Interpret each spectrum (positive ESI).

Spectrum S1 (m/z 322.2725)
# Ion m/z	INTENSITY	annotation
62.060	100	C2H8NO+
67.055	10	C5H7+
69.070	5	C5H9+
79.054	3
81.070	12	C6H9+
83.086	4
85.065	3
93.070	10	C7H9+
95.085	13	C7H11+
107.085	8	C8H11+
109.065	3
109.101	9	C8H13+
111.080	3
119.086	3
121.101	9
123.117	5	C9H15+
131.085	3
133.101	5	C10H13+
135.117	5	C10H15+
145.101	3
149.133	4	C11H17+
161.132	3
163.148	3
173.132	4
177.163	4	C13H21+
243.211	6	C18H27+
261.220	4
322.274	11	C20H36NO2+ (precursor)
Call: Tentatively the lipid NAE 18:3 (C20H35NO2, [M+H]+). Confidence 0.97. Retention time: 289 s.

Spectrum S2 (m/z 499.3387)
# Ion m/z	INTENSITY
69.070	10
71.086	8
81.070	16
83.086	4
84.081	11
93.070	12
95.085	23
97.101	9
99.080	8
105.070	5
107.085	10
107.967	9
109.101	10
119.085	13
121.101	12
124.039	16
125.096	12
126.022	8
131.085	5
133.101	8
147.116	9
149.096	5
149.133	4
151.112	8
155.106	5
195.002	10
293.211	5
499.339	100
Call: By mass alone: 149.133 C11H17+, 133.101 C10H13+, 131.085 C10H11+, 119.085 C9H11+, 109.101 C8H13+, 107.085 C8H11+, 105.070 C8H9+, 97.101 C7H13+, 95.085 C7H11+, 93.070 C7H9+, 84.081 C5H10N+, 83.086 C6H11+, 81.070 C6H9+, 71.086 C5H11+, 69.070 C5H9+. No formula scored well. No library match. Retention time: 300 s.

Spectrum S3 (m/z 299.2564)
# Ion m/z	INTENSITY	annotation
55.055	6	C4H7+
57.070	17	C4H9+
67.055	10	C5H7+
69.070	14	C5H9+
71.086	18	C5H11+
81.070	22	C6H9+
83.086	18	C6H11+
85.101	6	C6H13+
93.070	5	C7H9+
95.085	25	C7H11+
97.101	16	C7H13+
107.085	5	C8H11+
109.101	13	C8H13+
111.117	8	C8H15+
119.085	4	C9H11+
121.101	8
123.117	7	C9H15+
133.101	5	C10H13+
137.132	4
141.127	6	C9H17O+
147.117	6	C11H15+
149.132	5	C11H17+
155.143	7	C10H19O+
161.132	5	C12H17+
245.226	7	C18H29+
263.236	4
282.278	100
283.282	23
Call: The ion is C18H35O3+. Confidence 0.99. Retention time: 304 s.

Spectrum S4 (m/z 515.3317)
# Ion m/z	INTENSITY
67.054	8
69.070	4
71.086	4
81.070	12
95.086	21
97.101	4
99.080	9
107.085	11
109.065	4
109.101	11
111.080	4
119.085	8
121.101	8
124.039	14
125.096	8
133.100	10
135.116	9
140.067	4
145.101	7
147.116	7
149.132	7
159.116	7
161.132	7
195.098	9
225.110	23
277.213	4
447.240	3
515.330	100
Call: By mass alone: 161.132 C12H17+, 159.116 C12H15+, 149.132 C11H17+, 147.116 C11H15+, 145.101 C11H13+, 135.116 C10H15+, 119.085 C9H11+, 109.101 C8H13+, 107.085 C8H11+, 97.101 C7H13+, 95.086 C7H11+, 81.070 C6H9+, 71.086 C5H11+, 69.070 C5H9+, 67.054 C5H7+. No formula scored well. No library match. Retention time: 291 s.

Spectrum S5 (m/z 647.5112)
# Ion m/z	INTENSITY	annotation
67.054	16	C5H7+
69.070	5	C5H9+
81.070	32	C6H9+
83.086	7	C6H11+
93.070	9	C7H9+
95.085	33	C7H11+
97.101	6	C7H13+
107.085	7	C8H11+
109.101	25	C8H13+
121.101	12
123.117	14	C9H15+
133.101	6	C10H13+
135.117	11	C10H15+
137.132	7	C10H17+
147.117	9	C11H15+
149.132	5	C11H17+
161.132	9	C12H17+
179.143	5	C12H19O+
243.210	10	C18H27+
261.221	24	C18H29O+
262.224	5
279.231	100	C18H31O2+
280.235	19
297.241	48	C18H33O3+
298.245	9
335.219	9
447.345	5
462.321	7
Call: Best ion formula, uncertain: C36H71O9+. Another ion of the same compound would help confirm this. Confidence 0.67. Retention time: 296 s.

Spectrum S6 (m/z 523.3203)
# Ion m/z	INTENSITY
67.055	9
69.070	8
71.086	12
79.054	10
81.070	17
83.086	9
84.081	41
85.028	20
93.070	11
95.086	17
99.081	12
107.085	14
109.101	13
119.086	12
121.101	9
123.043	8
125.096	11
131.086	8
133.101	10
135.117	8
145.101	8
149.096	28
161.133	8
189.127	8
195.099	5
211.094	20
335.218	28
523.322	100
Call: By mass alone: 161.133 C12H17+, 145.101 C11H13+, 135.117 C10H15+, 133.101 C10H13+, 131.086 C10H11+, 119.086 C9H11+, 109.101 C8H13+, 107.085 C8H11+, 95.086 C7H11+, 93.070 C7H9+, 85.028 C4H5O2+, 84.081 C5H10N+, 83.086 C6H11+, 81.070 C6H9+, 79.054 C6H7+, 71.086 C5H11+, 69.070 C5H9+, 67.055 C5H7+. Ranked ion formulas (unconfirmed): C24H47N2O10+ 0.09. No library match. Retention time: 295 s.

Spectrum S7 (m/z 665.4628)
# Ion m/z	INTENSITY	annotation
55.055	2	C4H7+
67.055	6	C5H7+
71.086	3	C5H11+
81.070	8	C6H9+
83.086	2	C6H11+
95.086	8	C7H11+
97.101	2	C7H13+
99.081	3	C6H11O+
107.086	5	C8H11+
109.101	3	C8H13+
111.080	2	C7H11O+
121.101	2
125.096	2	C8H13O+
140.069	3
147.117	2	C11H15+
149.097	2	C10H13O+
195.100	5	C9H16NaO3+
235.131	2
275.200	2	C18H27O2+
277.216	3	C18H29O2+
293.211	5	C18H29O3+
335.218	14	C18H32NaO4+
351.214	8
352.218	3
353.230	34
354.233	7
647.443	2
665.460	100	C36H66NaO9+ (precursor)
Call: Ion C36H66NaO9+, likely [M+Na]+ of C36H66O9; structure open. Confidence 0.76. Retention time: 306 s.

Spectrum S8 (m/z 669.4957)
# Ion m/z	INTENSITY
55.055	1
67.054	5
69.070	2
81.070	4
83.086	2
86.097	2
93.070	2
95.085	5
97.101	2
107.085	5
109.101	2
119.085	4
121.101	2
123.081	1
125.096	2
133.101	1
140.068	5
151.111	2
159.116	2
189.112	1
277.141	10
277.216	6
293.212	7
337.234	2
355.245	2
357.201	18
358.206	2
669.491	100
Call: By mass alone: 159.116 C12H15+, 133.101 C10H13+, 123.081 C8H11O+, 119.085 C9H11+, 109.101 C8H13+, 107.085 C8H11+, 97.101 C7H13+, 95.085 C7H11+, 93.070 C7H9+, 86.097 C5H12N+, 83.086 C6H11+, 81.070 C6H9+, 69.070 C5H9+, 67.054 C5H7+, 55.055 C4H7+. No formula scored well. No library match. Retention time: 295 s.

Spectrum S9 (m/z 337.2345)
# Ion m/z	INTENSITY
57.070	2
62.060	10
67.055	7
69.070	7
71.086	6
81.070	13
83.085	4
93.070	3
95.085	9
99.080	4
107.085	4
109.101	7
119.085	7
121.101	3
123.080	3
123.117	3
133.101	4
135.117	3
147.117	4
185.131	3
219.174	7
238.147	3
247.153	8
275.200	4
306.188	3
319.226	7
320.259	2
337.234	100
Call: By mass alone: 135.117 C10H15+, 133.101 C10H13+, 123.117 C9H15+, 119.085 C9H11+, 109.101 C8H13+, 107.085 C8H11+, 95.085 C7H11+, 93.070 C7H9+, 83.085 C6H11+, 81.070 C6H9+, 71.086 C5H11+, 69.070 C5H9+, 67.055 C5H7+, 62.060 C2H8NO+, 57.070 C4H9+. No formula scored well. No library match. Retention time: 307 s.

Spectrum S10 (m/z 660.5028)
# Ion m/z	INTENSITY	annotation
67.055	33	C5H7+
71.086	21	C5H11+
81.070	40	C6H9+
83.086	19	C6H11+
93.070	26	C7H9+
95.085	32	C7H11+
97.101	22	C7H13+
99.080	26	C6H11O+
107.085	25	C8H11+
109.101	31	C8H13+
119.085	15	C9H11+
121.101	24
125.096	34	C8H13O+
133.101	21	C10H13+
135.117	25	C10H15+
147.117	16	C11H15+
149.132	24	C11H17+
151.112	29	C10H15O+
155.106	19	C9H15O2+
161.133	22	C12H17+
163.112	15	C11H15O+
173.117	47	C9H17O3+
189.112	33	C9H17O4+
195.138	37	C12H19O2+
213.148	18	C12H21O3+
277.216	100	C18H29O2+
278.219	19
295.226	57	C18H31O3+
Call: Best ion formula, uncertain: C36H70NO9+. Another ion of the same compound would help confirm this. Confidence 0.73. Retention time: 299 s.

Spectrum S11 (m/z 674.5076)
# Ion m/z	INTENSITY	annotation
57.034	10	C3H5O+
59.050	100	C3H7O+
67.055	5	C5H7+
69.070	3
79.054	3
81.070	7	C6H9+
86.096	5
93.070	5	C7H9+
95.085	9	C7H11+
97.065	5	C6H9O+
97.101	3
99.080	6	C6H11O+
107.085	5	C8H11+
109.101	3
115.075	6	C6H11O2+
117.091	31	C6H13O2+
119.085	3
121.101	3
135.117	3
173.117	6	C9H17O3+
175.133	9	C9H19O3+
233.174	3
277.214	3
291.194	7	C18H27O3+
293.211	11	C18H29O3+
359.213	3
362.269	3
447.348	7
Call: Likely PPG (11), CC(O)COC(C)COC(C)COC(C)COC(C)COC(C)COC(C)COC(C)COC(C)COC(C)COC(C)CO (C33H68O12, [M+NH4]+). Confidence 0.87. Retention time: 293 s.
Candidates for C33H68O12 [M+NH4]+, with the chance of each: PPG (11), CC(O)COC(C)COC(C)COC(C)COC(C)COC(C)COC(C)COC(C)COC(C)COC(C)COC(C)CO: 0.87; something else: 0.13

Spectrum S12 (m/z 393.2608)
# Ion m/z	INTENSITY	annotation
57.070	11	C4H9+
67.055	13	C5H7+
69.070	6	C5H9+
71.086	21	C5H11+
79.054	5	C6H7+
81.070	13	C6H9+
83.086	6	C6H11+
93.070	11	C7H9+
95.085	14	C7H11+
99.080	6	C6H11O+
105.070	5	C8H9+
107.085	4	C8H11+
109.101	14	C8H13+
115.036	55	C3H8NaO3+
119.086	5	C9H11+
121.101	5
123.044	5	C7H7O2+
123.117	4	C9H15+
135.080	4	C9H11O+
135.117	5	C10H15+
149.023	33
149.133	4	C11H17+
150.027	28
175.111	4	C12H15O+
231.174	4
301.213	13	C18H30NaO2+
375.252	5	C21H36NaO4+
393.262	100	C21H38NaO5+ (precursor)
Call: Ion C21H38NaO5+, likely [M+Na]+ of C21H38O5; structure open. Confidence 0.90. Retention time: 302 s.

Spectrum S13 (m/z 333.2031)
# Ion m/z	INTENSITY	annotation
55.055	1	C4H7+
57.070	2	C4H9+
58.066	3
67.054	2	C5H7+
69.070	3	C5H9+
71.086	1	C5H11+
81.070	4	C6H9+
83.086	3	C6H11+
91.054	7	C7H7+
93.070	2	C7H9+
95.086	3	C7H11+
97.101	2	C7H13+
99.080	1
105.033	2	C7H5O+
107.085	1	C8H11+
109.101	2	C8H13+
121.101	2
123.117	2	C9H15+
135.117	1
149.060	24	C9H9O2+
149.132	2	C11H17+
150.063	2
201.148	2	C11H21O3+
203.127	1	C10H19O4+
240.268	3
279.231	5
280.235	2
333.203	100	C18H30NaO4+ (precursor)
Call: Best ion formula, uncertain: C18H30NaO4+. Confidence 0.58. Retention time: 301 s.

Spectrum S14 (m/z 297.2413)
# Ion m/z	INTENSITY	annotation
55.055	25	C4H7+
57.070	39	C4H9+
67.054	63	C5H7+
69.070	40	C5H9+
71.086	49	C5H11+
79.054	24	C6H7+
81.070	100	C6H9+
83.086	43	C6H11+
85.101	20	C6H13+
93.070	38	C7H9+
95.085	100	C7H11+
96.089	16
97.101	38	C7H13+
99.080	25	C6H11O+
107.086	28	C8H11+
109.101	61	C8H13+
119.085	18	C9H11+
121.101	41
123.116	28	C9H15+
125.096	18	C8H13O+
133.101	24	C10H13+
135.117	40	C10H15+
149.132	27	C11H17+
163.148	15	C12H19+
219.211	23	C16H27+
237.221	15	C16H29O+
278.219	41
279.231	46	C18H31O2+
Call: Tentatively the lipid FA 18:1;O2 (C18H34O4, [M+H-H2O]+). Confidence 0.53. Retention time: 307 s.

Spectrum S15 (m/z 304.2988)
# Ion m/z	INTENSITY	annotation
58.066	18	C3H8N+
91.054	56	C7H7+
92.057	3
95.085	1
212.237	29	C14H30N+
213.240	5
304.299	100	C21H38N+ (precursor)
Call: Likely Benzododecinium, CCCCCCCCCCCC[N+](C)(C)Cc1ccccc1 or a close isomer (C21H38N, [M]+). Confidence 0.82. Retention time: 308 s.
Candidates for C21H38N [M]+, with the chance of each: Benzododecinium, CCCCCCCCCCCC[N+](C)(C)Cc1ccccc1: 0.82; something else: 0.18

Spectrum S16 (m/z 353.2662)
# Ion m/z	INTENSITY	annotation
57.070	2	C4H9+
67.055	4	C5H7+
69.070	3	C5H9+
71.086	7	C5H11+
79.054	3	C6H7+
81.070	5	C6H9+
93.070	6	C7H9+
95.085	7	C7H11+
97.101	3	C7H13+
99.080	3	C6H11O+
103.075	5	C5H11O2+
107.085	4	C8H11+
109.101	4	C8H13+
119.085	2	C9H11+
121.101	4
125.096	3	C8H13O+
133.101	3	C10H13+
135.117	3	C10H15+
149.096	1	C10H13O+
149.133	3	C11H17+
151.112	4	C10H15O+
165.091	5	C10H13O2+
177.127	3	C12H17O+
194.154	2
292.227	5
293.211	4	C18H29O3+
334.238	3
353.266	100	C21H37O4+ (precursor)
Call: Best ion formula, uncertain: C21H37O4+. A better scan would help confirm this. Confidence 0.69. Retention time: 304 s.

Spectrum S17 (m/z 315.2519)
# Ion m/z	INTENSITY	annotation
57.070	14	C4H9+
67.055	66	C5H7+
69.070	23	C5H9+
71.086	46	C5H11+
81.070	96	C6H9+
83.086	19	C6H11+
85.101	43	C6H13+
93.070	20	C7H9+
95.086	98	C7H11+
97.101	13	C7H13+
99.080	39	C6H11O+
107.085	19	C8H11+
109.101	40	C8H13+
113.096	47	C7H13O+
121.101	22
123.117	24	C9H15+
133.101	26	C10H13+
135.117	16	C10H15+
137.132	18	C10H17+
147.117	27	C11H15+
149.060	38
149.133	23	C11H17+
163.148	16	C12H19+
165.127	13	C11H17O+
243.211	17	C18H27+
261.221	21	C18H29O+
279.231	100	C18H31O2+
280.235	23
Call: Ion C18H35O4+, likely [M+H]+ of C18H34O4; structure open. Confidence 0.93. Retention time: 290 s.

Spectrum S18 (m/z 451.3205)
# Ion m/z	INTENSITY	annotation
81.070	18	C6H9+
93.070	9	C7H9+
95.085	29	C7H11+
107.085	15	C8H11+
109.101	32	C8H13+
119.085	19	C9H11+
121.101	22
133.101	20	C10H13+
135.117	11	C10H15+
140.068	100
145.101	17	C11H13+
147.117	16	C11H15+
149.132	10	C11H17+
159.117	26	C12H15+
161.132	15	C12H17+
171.117	14	C13H15+
173.132	23	C13H17+
175.148	9	C13H19+
185.132	10	C14H17+
187.148	14	C14H19+
189.163	33	C14H21+
199.148	11	C15H19+
201.163	27	C15H21+
203.143	8	C14H19O+
203.179	13	C15H23+
215.179	16	C16H23+
433.308	11	C30H41O2+
451.321	33	C30H43O3+ (precursor)
Call: The ion is C30H43O3+. Confidence 1.00. Retention time: 293 s.

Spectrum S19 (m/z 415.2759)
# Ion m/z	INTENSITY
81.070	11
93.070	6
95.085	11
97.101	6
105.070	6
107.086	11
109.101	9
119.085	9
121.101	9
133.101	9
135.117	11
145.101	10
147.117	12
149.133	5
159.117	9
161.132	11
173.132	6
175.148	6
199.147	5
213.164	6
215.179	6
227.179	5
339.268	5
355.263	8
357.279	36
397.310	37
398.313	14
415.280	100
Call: By mass alone: 173.132 C13H17+, 161.132 C12H17+, 159.117 C12H15+, 149.133 C11H17+, 147.117 C11H15+, 145.101 C11H13+, 135.117 C10H15+, 133.101 C10H13+, 119.085 C9H11+, 109.101 C8H13+, 107.086 C8H11+, 105.070 C8H9+, 97.101 C7H13+, 95.085 C7H11+, 93.070 C7H9+, 81.070 C6H9+. No formula scored well. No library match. Retention time: 298 s.

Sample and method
Species: Mus musculus
Acquired on: Q Exactive
Sample: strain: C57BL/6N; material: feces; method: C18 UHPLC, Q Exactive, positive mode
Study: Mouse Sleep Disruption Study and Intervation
